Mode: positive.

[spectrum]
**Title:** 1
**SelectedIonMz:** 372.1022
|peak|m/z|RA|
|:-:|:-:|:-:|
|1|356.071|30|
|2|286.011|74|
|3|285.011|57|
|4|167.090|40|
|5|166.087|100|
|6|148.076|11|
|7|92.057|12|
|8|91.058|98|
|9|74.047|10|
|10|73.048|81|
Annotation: Reads as metal adduct ion. This scan alone may not settle the call. It comes off at 16.8 min.

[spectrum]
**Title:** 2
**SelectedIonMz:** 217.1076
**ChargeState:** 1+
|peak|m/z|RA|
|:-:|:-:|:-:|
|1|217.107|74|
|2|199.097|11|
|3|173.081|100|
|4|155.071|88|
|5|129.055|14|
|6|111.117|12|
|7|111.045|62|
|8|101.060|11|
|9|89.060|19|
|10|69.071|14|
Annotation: [M+H]+ of C10H16O5; best candidate, uncertain: Lactone G (AA-DEG), O=C1CCCCC(=O)OCCOCCO1. It comes off at 16.7 min.
Candidates, with the chance of each: Lactone G (AA-DEG), O=C1CCCCC(=O)OCCOCCO1 as [M+H]+ 66%; bis(2-hydroxyethyl) hexanedioate, O=C(CCCCC(=O)OCCO)OCCO as [M+H-H2O]+ 7%; 6-[2-(2-hydroxyethoxy)ethoxy]-6-oxohexanoic acid, O=C(O)CCCCC(=O)OCCOCCO as [M+H-H2O]+ 6%; none of these 21%
Peaks: 217.107: C10H17O5+ precursor; 199.097: C10H15O4+; 173.081: C8H13O4+; 155.071: C8H11O3+; 129.055: C6H9O3+; 111.117: C8H15+; 111.045: C6H7O2+; 101.060: C5H9O2+; 89.060: C4H9O2+; 69.071: C5H9+

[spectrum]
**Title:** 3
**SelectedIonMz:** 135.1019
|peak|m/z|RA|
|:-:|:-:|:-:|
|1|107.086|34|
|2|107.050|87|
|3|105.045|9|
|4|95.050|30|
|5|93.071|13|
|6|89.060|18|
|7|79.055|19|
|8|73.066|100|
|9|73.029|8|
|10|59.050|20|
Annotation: [M+H]+ of C6H14O3, probably 2-(2-Ethoxyethoxy)ethanol, CCOCCOCCO. It comes off at 16.8 min.

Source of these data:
Organism or sample type: Mus musculus
Acquired on: Q-Exactive
Study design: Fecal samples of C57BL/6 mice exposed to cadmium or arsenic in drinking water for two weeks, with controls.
This injection: time: 2 weeks exposure; strain: C57BL/6; material: feces; method: nanoLC Q-Exactive positive DDA; medium: drinking water
Data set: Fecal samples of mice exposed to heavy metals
